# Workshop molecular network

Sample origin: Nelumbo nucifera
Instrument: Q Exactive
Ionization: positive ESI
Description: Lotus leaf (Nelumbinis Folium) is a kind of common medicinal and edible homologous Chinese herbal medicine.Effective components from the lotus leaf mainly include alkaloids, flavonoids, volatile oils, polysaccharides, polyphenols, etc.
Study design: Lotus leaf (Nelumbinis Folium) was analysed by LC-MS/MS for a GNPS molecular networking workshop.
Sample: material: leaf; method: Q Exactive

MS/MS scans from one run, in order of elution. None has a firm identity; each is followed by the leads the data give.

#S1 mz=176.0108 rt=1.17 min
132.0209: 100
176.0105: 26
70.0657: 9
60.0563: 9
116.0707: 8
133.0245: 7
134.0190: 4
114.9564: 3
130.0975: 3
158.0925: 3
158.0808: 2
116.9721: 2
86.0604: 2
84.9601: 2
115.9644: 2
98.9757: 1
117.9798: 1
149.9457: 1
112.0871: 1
Neutral losses: CO2 to 132.0209. No formula scored well. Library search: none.

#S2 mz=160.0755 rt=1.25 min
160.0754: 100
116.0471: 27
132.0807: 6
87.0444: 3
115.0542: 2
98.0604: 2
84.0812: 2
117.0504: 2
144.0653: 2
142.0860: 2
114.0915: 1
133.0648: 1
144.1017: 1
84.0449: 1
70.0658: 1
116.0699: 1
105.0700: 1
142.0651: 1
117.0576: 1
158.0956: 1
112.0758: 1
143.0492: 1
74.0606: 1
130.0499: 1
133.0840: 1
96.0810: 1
Ion formula C10H10NO+; adduct and structure open.

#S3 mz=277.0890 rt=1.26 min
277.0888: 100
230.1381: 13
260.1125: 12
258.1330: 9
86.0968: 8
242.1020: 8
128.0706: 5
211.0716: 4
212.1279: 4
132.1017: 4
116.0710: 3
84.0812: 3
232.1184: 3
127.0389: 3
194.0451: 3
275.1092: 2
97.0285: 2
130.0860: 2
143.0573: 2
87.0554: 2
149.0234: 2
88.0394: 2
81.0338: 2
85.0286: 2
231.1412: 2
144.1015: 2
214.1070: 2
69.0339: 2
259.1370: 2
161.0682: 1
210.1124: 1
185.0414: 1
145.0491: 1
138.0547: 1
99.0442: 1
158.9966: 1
Small ions: 138.0547 C7H8NO2+, 130.0860 C6H12NO2+, 128.0706 C6H10NO2+, 127.0389 C6H7O3+, 99.0442 C5H7O2+, 97.0285 C5H5O2+, 88.0394 C3H6NO2+, 87.0554 C3H7N2O+, 85.0286 C4H5O2+, 81.0338 C5H5O+, 69.0339 C4H5O+. No formula scored well. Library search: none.

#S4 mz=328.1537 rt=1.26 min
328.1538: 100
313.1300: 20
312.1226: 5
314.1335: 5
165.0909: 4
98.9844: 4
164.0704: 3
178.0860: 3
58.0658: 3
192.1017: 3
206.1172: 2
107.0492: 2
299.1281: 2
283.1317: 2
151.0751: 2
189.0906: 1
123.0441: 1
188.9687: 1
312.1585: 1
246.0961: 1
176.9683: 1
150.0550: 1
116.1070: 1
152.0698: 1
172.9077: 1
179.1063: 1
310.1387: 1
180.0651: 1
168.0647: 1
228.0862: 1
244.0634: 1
C19H22NO4+; most likely C19H21NO4 as [M+H]+. No structure assigned.

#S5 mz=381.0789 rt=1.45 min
203.0311: 100 "C9H8NaO4+"
203.0519: 24 "C6H12NaO6+"
379.0994: 11
185.0415: 6 "C6H10NaO5+"
282.1479: 6
251.1060: 5
381.0767: 4 "precursor"
217.0466: 3
80.9482: 3
219.0802: 2
283.1509: 2
252.1093: 2
231.0264: 2
286.1438: 2
221.0786: 1
220.0832: 1
323.1118: 1
82.9451: 1
219.0465: 1
Tentative composition C15H18NaO10+.

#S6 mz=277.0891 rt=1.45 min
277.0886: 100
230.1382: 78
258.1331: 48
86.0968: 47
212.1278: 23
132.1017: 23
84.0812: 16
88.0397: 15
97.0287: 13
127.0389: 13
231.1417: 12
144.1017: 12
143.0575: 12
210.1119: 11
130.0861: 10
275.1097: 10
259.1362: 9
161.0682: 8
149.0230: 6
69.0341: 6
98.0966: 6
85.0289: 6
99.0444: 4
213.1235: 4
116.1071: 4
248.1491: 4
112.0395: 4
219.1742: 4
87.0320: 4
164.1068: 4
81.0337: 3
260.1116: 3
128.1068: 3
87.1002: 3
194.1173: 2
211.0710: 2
Small ions: 149.0230 C8H5O3+, 130.0861 C6H12NO2+, 127.0389 C6H7O3+, 112.0395 C5H6NO2+, 99.0444 C5H7O2+, 98.0966 C6H12N+, 97.0287 C5H5O2+, 86.0968 C5H12N+, 85.0289 C4H5O2+. Often a marker: 86.0968 (leucine or isoleucine immonium); isomers are possible. No formula scored well. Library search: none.

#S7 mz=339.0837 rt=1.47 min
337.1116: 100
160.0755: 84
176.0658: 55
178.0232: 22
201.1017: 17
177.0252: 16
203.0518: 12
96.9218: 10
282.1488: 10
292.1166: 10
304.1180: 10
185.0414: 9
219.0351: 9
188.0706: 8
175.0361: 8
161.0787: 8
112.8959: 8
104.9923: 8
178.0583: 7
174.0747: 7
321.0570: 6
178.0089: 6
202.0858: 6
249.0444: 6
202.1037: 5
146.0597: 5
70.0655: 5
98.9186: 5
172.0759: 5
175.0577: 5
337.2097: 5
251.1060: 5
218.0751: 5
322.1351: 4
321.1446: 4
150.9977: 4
Small ions: 160.0755 C10H10NO+, 146.0597 C9H8NO+, 70.0655 C4H8N+. No formula scored well. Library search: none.

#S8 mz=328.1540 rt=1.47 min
328.1538: 100 "precursor"
292.1174: 21
313.1301: 20
264.1226: 14 "C14H18NO4+"
166.0858: 12 "C9H12NO2+"
310.1274: 11
120.0808: 10 "C8H10N+"
178.0860: 10 "C10H12NO2+"
98.9845: 9
132.0808: 7 "C9H10N+"
312.1228: 5 "C18H18NO4+"
165.0908: 5 "C10H13O2+"
97.0287: 4 "C5H5O2+"
314.1343: 4
293.1211: 4
127.0388: 4 "C6H7O3+"
244.0963: 4 "C14H14NO3+"
206.1172: 3 "C12H16NO2+"
246.1138: 3
299.1289: 3 "C18H19O4+"
58.0658: 3 "C3H8N+"
265.1263: 3
192.1015: 3 "C11H14NO2+"
143.0577: 2
189.0908: 2 "C12H13O2+"
283.1322: 2 "C18H19O3+"
85.0289: 2 "C4H5O2+"
311.1312: 2
107.0494: 2 "C7H7O+"
164.0704: 2 "C9H10NO2+"
69.0341: 2 "C4H5O+"
198.0905: 2
151.0753: 2 "C9H11O2+"
312.1590: 2
123.0442: 1 "C7H7O2+"
161.0685: 1
Tentative composition C19H22NO4+.
